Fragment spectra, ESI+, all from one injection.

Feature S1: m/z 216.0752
131.057 28
129.043 41 C8H5N2+ (C3H5NO2 lost)
118.038 71 C6H4N3+ (C5H6O2 lost)
105.041 34
102.031 24
91.040 27
91.029 36 C5H3N2+
89.035 27 C2H5N2O2+
77.023 36
76.030 61
64.019 100 C4H2N+
52.027 36
52.016 43
51.022 26 C4H3+
Annotation?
Best ion formula, uncertain: C11H10N3O2+. A better scan would help confirm this. Eluted at 0.7 min.

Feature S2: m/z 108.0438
80.051 28 C5H6N+ (CO lost)
75.006 23
67.041 23
62.015 9
55.933 22
55.016 14 C3H3O+ (C3H3N lost)
54.032 18 C3H4N+ (C3H2O lost)
53.996 17 C2NO+ (C4H6 lost)
53.037 51
51.020 52
50.015 100
What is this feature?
Ion C6H6NO+, likely [M+H]+ of C6H5NO; structure open. Eluted at 0.4 min.

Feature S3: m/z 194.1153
139.048 13
108.049 11
107.048 23 C7H7O+ (C4H9NO lost)
89.037 13 C7H5+
81.032 12 C5H5O+
77.036 77
74.012 26
72.935 5
63.025 20
58.066 100 C3H8N+
56.963 19
53.037 11 C4H5+
52.025 22
51.022 61 C4H3+
Best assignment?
Composition C11H16NO2+; not identified further. A better scan would help confirm this. Eluted at 0.2 min.

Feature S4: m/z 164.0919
93.028 10
81.043 7 C4H5N2+ (C3H5N3 lost)
79.031 8
68.036 10
67.018 10
66.021 100
65.013 22 C3HN2+ (C4H9N3 lost)
60.985 7
55.029 6 C2H3N2+
54.019 17
53.040 10 C4H5+
53.020 8
52.016 5
51.022 9 C4H3+
Best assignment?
[M+H]+ of C7H9N5; best candidate, uncertain: 6-dimethylaminopurine, CN(C)c1ncnc2nc[nH]c12. Eluted at 0.8 min.
Ranked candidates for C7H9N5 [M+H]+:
- 6-dimethylaminopurine, CN(C)c1ncnc2nc[nH]c12, p=66%
- not listed, p=34%

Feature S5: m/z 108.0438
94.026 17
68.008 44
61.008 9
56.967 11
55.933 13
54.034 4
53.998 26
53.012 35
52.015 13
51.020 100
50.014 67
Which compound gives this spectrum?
Best ion formula, uncertain: C6H6NO+. Much of the strong signal is not assigned to this ion. Eluted at 0.4 min.

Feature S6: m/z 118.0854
61.928 5
58.064 100 C3H8N+ (C2H4O2 lost)
55.932 9
51.022 11 C4H3+ (CH9NO2 lost)
Identity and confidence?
Best ion formula, uncertain: C5H12NO2+. Eluted at 0.2 min.

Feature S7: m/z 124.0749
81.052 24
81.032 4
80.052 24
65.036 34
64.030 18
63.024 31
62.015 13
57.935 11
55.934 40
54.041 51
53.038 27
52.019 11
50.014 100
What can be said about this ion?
Composition C7H10NO+; not identified further. Eluted at 0.7 min.

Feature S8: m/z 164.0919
119.031 7
95.042 6
94.040 3
82.042 7
80.048 8 C5H6N+ (C2H4N4 lost)
79.026 14
68.030 9
67.027 19
66.021 100
65.012 33 C3HN2+ (C4H9N3 lost)
55.039 10
53.014 8 C2HN2+
52.019 13 C3H2N+
51.022 14 C4H3+
Best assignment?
[M+H]+ of C7H9N5, probably 6-dimethylaminopurine, CN(C)c1ncnc2nc[nH]c12. Eluted at 0.8 min.
Ranked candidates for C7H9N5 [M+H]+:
- 6-dimethylaminopurine, CN(C)c1ncnc2nc[nH]c12, p=84%
- not listed, p=16%

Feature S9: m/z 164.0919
121.054 21
81.042 7
80.046 7
79.029 8 C4H3N2+ (C3H7N3 lost)
67.028 10 C3H3N2+ (C4H7N3 lost)
66.021 100
65.036 4
65.011 28
54.011 5
53.025 10
53.013 9 C2HN2+
52.016 7
51.011 13
50.014 8
Annotation?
[M+H]+ of C7H9N5, probably 6-dimethylaminopurine, CN(C)c1ncnc2nc[nH]c12. Eluted at 0.8 min.
Ranked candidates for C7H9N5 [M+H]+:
- 6-dimethylaminopurine, CN(C)c1ncnc2nc[nH]c12, p=84%
- not listed, p=16%

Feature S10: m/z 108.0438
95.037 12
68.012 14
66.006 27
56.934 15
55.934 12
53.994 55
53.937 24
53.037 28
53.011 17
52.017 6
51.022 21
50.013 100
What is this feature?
Composition C6H6NO+; not identified further. A better scan would help confirm this. Much of the strong signal is not assigned to this ion. Eluted at 0.4 min.

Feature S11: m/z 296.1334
164.091 19
162.072 16
123.065 16
122.056 24
121.049 31 C4H9O4+
120.042 100
119.036 11 C5H3N4+
108.043 16
107.004 8
94.040 37 C4H4N3+
93.031 30
92.023 12 C4H2N3+
71.013 9 C3H3O2+
55.017 8 C3H3O+
Best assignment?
[M+H]+ of C12H17N5O4, probably N6,N6-Dimethyladenosine, CN(C)c1ncnc2c1ncn2C1OC(CO)C(O)C1O. Eluted at 0.8 min.
Ranked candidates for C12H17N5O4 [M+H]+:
- N6,N6-Dimethyladenosine, CN(C)c1ncnc2c1ncn2C1OC(CO)C(O)C1O, p=75%
- not listed, p=25%

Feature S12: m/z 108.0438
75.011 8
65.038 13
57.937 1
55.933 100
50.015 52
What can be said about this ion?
Best ion formula, uncertain: C6H6NO+. Much of the strong signal is not assigned to this ion. Eluted at 0.5 min.

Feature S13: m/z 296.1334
164.090 29 C6H14NO4+
149.069 20
148.060 20
122.056 56
121.048 76 C4H9O4+
120.043 78 C7H6NO+
119.036 39 C5H3N4+
108.043 28 C6H6NO+
94.040 47 C4H4N3+
93.030 100
91.052 27
71.060 36 C3H7N2+
67.031 18
57.034 19 C3H5O+
What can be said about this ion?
[M+H]+ of C12H17N5O4, probably N6,N6-Dimethyladenosine, CN(C)c1ncnc2c1ncn2C1OC(CO)C(O)C1O. Eluted at 0.8 min.
Ranked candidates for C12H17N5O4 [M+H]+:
- N6,N6-Dimethyladenosine, CN(C)c1ncnc2c1ncn2C1OC(CO)C(O)C1O, p=75%
- not listed, p=25%

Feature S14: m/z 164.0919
121.049 14
94.038 22 C4H4N3+ (C3H6N2 lost)
93.031 28
92.024 77 C4H2N3+ (C3H8N2 lost)
77.034 16
77.013 12 C4HN2+ (C3H9N3 lost)
67.028 46 C3H3N2+ (C4H7N3 lost)
66.020 100
65.038 11
65.013 29 C3HN2+ (C4H9N3 lost)
62.961 17
55.027 51 C2H3N2+
54.019 22
52.017 14 C3H2N+
What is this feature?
[M+H]+ of C7H9N5, probably 6-dimethylaminopurine, CN(C)c1ncnc2nc[nH]c12. Eluted at 0.8 min.
Ranked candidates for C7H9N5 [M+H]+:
- 6-dimethylaminopurine, CN(C)c1ncnc2nc[nH]c12, p=82%
- not listed, p=18%

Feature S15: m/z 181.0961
174.117 3
137.901 1
106.080 8
96.045 6 C5H6NO+ (C4H7NO lost)
92.048 10 C6H6N+ (C3H7NO2 lost)
71.008 4
70.063 100 C4H8N+
68.047 12
58.064 3
56.939 6
What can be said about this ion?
Best ion formula, uncertain: C9H13N2O2+. Eluted at 0.6 min.

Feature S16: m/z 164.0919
93.027 13
80.034 10
67.024 19
66.021 100
65.011 22
64.016 10
63.023 10
60.988 20
56.963 15
55.042 9
54.032 9 C3H4N+
54.021 16
53.037 58 C4H5+
51.022 26 C4H3+
Which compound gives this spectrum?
[M+H]+ of C7H9N5; best candidate, uncertain: 6-dimethylaminopurine, CN(C)c1ncnc2nc[nH]c12. Eluted at 0.8 min.
Ranked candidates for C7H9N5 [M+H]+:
- 6-dimethylaminopurine, CN(C)c1ncnc2nc[nH]c12, p=52%
- not listed, p=48%

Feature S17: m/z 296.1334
164.092 83 C7H10N5+
148.058 36
122.060 85 C7H8NO+
121.050 70
120.041 71
119.032 56
108.042 52
96.057 35
94.038 60
93.031 64
67.027 100
66.020 38
54.032 37
53.035 41
What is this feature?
Composition C12H18N5O4+; not identified further. Eluted at 0.8 min.

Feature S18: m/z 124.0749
94.025 17
81.045 11
80.049 100 C5H6N+ (C2H4O lost)
79.041 23
78.032 16 C5H4N+ (C2H6O lost)
75.021 60
66.034 12 C4H4N+ (C3H6O lost)
63.021 37 C5H3+ (C2H7NO lost)
55.934 16
55.017 81 C3H3O+ (C4H7N lost)
54.031 17
53.037 89 C4H5+ (C3H5NO lost)
53.004 12
52.025 28
Annotation?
Ion C7H10NO+, likely [M+H]+ of C7H9NO; structure open. Eluted at 0.7 min.
Ranked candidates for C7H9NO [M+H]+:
- 4-amino-2-methylphenol, Cc1cc(N)ccc1O, p=34%
- 3-(3-methyloxetan-3-yl)prop-2-enenitrile, CC1(C=CC#N)COC1, p=6%
- not listed, p=60%

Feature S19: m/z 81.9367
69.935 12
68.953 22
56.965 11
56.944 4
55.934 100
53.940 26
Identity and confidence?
Reads as inorganic or metal-containing ion. Eluted at 0.2 min.

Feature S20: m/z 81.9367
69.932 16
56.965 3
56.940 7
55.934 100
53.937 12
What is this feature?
Reads as inorganic or metal-containing ion. Eluted at 0.2 min.

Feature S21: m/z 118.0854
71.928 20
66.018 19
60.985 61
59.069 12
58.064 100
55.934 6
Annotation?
Composition C5H12NO2+; not identified further. A better scan would help confirm this. Much of the strong signal is not assigned to this ion. Eluted at 0.2 min.

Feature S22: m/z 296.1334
162.077 21
149.068 35
123.066 17
122.058 22
121.049 37
120.043 100
119.034 18
109.047 21
108.040 24
94.039 49 C4H4N3+
93.031 24
71.059 30 C3H7N2+
66.024 25
57.035 22 C3H5O+
What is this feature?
[M+H]+ of C12H17N5O4, probably N6,N6-Dimethyladenosine, CN(C)c1ncnc2c1ncn2C1OC(CO)C(O)C1O. Eluted at 0.8 min.
Ranked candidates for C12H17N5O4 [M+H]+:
- N6,N6-Dimethyladenosine, CN(C)c1ncnc2c1ncn2C1OC(CO)C(O)C1O, p=73%
- not listed, p=27%

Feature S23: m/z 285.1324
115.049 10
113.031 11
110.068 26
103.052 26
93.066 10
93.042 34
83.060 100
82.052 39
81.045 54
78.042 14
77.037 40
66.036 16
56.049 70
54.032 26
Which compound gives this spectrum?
By mass alone: 115.049 C4H7N2O2+, 81.045 C4H5N2+, 56.049 C3H6N+, 54.032 C3H4N+. Eluted at 0.7 min.

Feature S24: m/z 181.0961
85.043 15
84.042 17
82.069 20
80.047 21
72.935 18
71.066 12
70.064 100 C4H8N+
65.038 22 C5H5+
58.029 32 C2H4NO+
56.048 32 C3H6N+
56.010 8
55.934 12
51.022 43 C4H3+
Identity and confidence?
Best ion formula, uncertain: C9H13N2O2+. Eluted at 0.7 min.

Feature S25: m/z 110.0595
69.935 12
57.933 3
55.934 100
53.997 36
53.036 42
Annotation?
Composition C6H8NO+; not identified further. A better scan would help confirm this. Much of the strong signal is not assigned to this ion. Eluted at 0.4 min.

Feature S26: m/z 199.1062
118.049 38 C4H8NO3+ (C5H7N lost)
107.058 39
80.044 26
72.940 16
70.065 100 C4H8N+
68.048 37 C4H6N+
67.041 14
65.036 21
58.997 20
55.933 40
55.053 27 C4H7+
53.037 20 C4H5+
52.025 23
51.020 26
Best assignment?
Best ion formula, uncertain: C9H15N2O3+. A better scan would help confirm this. Eluted at 0.6 min.

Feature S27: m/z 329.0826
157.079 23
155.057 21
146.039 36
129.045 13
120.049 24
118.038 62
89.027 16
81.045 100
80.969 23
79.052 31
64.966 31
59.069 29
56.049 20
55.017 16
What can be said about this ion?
By mass alone: 81.045 C4H5N2+, 56.049 C3H6N+, 55.017 C3H3O+. Eluted at 0.4 min.

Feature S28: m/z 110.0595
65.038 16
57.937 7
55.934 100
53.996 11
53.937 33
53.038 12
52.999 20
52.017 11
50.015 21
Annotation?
Best ion formula, uncertain: C6H8NO+. Much of the strong signal is not assigned to this ion. Eluted at 0.5 min.

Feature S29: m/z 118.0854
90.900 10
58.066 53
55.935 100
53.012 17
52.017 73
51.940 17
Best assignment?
Best ion formula, uncertain: C5H12NO2+. Much of the strong signal is not assigned to this ion. Eluted at 0.5 min.

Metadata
Species: Antarctic bacteria
Mass spectrometer: Agilent QTOF
Medium: M2
Project: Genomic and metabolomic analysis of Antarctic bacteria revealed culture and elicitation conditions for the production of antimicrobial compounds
